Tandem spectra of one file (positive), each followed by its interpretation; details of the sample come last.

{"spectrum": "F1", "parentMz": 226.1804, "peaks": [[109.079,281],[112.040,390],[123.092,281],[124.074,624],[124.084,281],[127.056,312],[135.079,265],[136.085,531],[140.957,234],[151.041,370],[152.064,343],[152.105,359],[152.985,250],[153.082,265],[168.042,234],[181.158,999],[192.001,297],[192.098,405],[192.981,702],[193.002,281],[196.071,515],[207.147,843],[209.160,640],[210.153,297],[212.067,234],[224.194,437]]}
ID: Tentative composition C13H24NO2+. Much of the strong signal is not assigned to this ion. RT 1401 s. Energy setting: 15.

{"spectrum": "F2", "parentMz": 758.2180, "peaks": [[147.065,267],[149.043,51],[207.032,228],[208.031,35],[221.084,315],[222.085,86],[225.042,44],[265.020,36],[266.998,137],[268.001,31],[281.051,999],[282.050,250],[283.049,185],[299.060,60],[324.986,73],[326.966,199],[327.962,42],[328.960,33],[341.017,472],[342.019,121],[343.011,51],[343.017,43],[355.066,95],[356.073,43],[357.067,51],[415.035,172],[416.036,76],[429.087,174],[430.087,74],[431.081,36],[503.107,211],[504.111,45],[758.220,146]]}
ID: Reads as siloxane background ion. Confidence 0.95. RT 1439 s. Energy setting: 15.

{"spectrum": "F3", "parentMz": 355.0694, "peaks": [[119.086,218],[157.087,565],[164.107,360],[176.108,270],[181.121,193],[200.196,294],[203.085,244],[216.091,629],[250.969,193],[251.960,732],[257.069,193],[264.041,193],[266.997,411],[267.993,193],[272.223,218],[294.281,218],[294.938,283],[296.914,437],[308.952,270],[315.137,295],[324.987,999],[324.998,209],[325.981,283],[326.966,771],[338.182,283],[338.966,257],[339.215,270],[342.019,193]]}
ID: Fragments with one fitting formula: 157.087 C8H13O3+, 119.086 C9H11+. No confident formula. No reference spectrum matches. RT 1273 s. Energy setting: 15.

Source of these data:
Acquired on: Waters SYNAPT G2-S
